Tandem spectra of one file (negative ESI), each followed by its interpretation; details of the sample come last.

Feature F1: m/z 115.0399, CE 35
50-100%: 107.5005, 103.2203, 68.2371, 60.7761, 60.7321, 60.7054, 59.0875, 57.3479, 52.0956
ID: Composition C5H7O3-; not identified further. This scan alone may not settle the call. Much of the strong signal is not assigned to this ion. The spectrum may be mixed. Retention time: 10.2 min.

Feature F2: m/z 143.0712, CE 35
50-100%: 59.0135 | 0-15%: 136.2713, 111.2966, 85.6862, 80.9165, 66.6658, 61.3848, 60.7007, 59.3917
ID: C7H11O3-; most likely C7H12O3 as [M-H]-. No structure assigned. The spectrum may be mixed. Retention time: 10.2 min.
Peak assignments: 59.0135 C2H3O2- (C5H8O lost)

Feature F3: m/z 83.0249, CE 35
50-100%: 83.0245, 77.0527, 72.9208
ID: Best ion formula, uncertain: C3H3N2O-. This scan alone may not settle the call. Retention time: 10.2 min.

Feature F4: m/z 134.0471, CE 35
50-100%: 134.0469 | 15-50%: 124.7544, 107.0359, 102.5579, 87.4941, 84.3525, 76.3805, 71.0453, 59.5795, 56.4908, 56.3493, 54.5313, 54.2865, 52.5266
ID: Composition C5H4N5-; not identified further. Much of the strong signal is not assigned to this ion. Retention time: 10.2 min.

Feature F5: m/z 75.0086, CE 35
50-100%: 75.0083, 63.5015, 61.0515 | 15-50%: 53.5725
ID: Composition C2H3O3-; not identified further. Possibly formed in the source. Much of the strong signal is not assigned to this ion. Retention time: 10.1 min.

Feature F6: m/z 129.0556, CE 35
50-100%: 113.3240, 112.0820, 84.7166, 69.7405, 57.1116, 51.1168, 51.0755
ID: Best ion formula, uncertain: C6H9O3-. This scan alone may not settle the call. Much of the strong signal is not assigned to this ion. Retention time: 10.2 min.

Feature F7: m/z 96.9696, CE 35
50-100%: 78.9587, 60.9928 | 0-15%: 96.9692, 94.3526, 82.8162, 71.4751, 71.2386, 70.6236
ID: Best ion formula, uncertain: CH2ClO3-. This scan alone may not settle the call. Retention time: 10.2 min.
Peak assignments: 60.9928 CHO3- (HCl lost) | 78.9587 CClO2- (H2O lost) | 96.9692 CH2ClO3- precursor
Structure candidates, most likely first: chloromethanetriol, OC(O)(O)Cl as [M-H]- 0.19 | Carbonic acid, O=C(O)O as [M+Cl]- 0.03 | other 0.78

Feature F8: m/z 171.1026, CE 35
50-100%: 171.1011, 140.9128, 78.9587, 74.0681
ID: Best ion formula, uncertain: C9H15O3-. Much of the strong signal is not assigned to this ion. The spectrum may be mixed. Retention time: 10.2 min.

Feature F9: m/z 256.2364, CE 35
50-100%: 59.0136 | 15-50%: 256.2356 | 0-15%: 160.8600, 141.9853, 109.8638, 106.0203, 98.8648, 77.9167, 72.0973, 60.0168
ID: C16H31O2-; most likely C16H32O2 as [M-H]-. No structure assigned. The selected precursor is its M+1 isotope peak. Retention time: 10.2 min.

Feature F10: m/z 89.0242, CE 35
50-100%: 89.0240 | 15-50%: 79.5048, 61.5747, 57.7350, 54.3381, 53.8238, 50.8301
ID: Best ion formula, uncertain: C3H5O3-. Possibly formed in the source. Much of the strong signal is not assigned to this ion. Retention time: 10.2 min.

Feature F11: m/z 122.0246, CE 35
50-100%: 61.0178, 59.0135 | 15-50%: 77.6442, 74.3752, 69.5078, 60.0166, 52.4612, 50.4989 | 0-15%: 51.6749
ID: Composition C6H4NO2-; not identified further. This scan alone may not settle the call. Retention time: 10.2 min.

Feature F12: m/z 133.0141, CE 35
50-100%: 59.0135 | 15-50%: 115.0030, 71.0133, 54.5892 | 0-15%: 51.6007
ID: Composition C4H5O5-; not identified further. The spectrum may be mixed. Retention time: 10.2 min.
Peak assignments: 59.0135 C2H3O2- (C2H2O3 lost) | 71.0133 C3H3O2- (CH2O3 lost) | 115.0030 C4H3O4- (H2O lost)

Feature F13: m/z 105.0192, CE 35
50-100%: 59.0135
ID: Composition C3H5O4-; not identified further. This scan alone may not settle the call. Retention time: 10.2 min.
Peak assignments: 59.0135 C2H3O2- (CH2O2 lost)

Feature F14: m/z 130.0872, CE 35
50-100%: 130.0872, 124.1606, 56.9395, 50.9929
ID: Best ion formula, uncertain: C6H12NO2-. Much of the strong signal is not assigned to this ion. Retention time: 10.2 min.

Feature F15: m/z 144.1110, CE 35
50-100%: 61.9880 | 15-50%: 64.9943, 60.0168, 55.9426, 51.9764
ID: Composition C8H15O2-; not identified further. The selected precursor is its M+1 isotope peak. Retention time: 10.2 min.

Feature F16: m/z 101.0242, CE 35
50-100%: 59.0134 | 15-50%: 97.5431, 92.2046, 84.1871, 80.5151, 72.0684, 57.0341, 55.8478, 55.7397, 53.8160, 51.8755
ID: Best ion formula, uncertain: C4H5O3-. Much of the strong signal is not assigned to this ion. Retention time: 10.2 min.

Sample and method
Sample origin: Vibrio cholerae
MS platform: Thermo Fusion Orbitrap
Sample: material: bacterial cells; strain: N16961 background; method: hilic neg; factor: mutanat; sample source: Bacterial origin
Title: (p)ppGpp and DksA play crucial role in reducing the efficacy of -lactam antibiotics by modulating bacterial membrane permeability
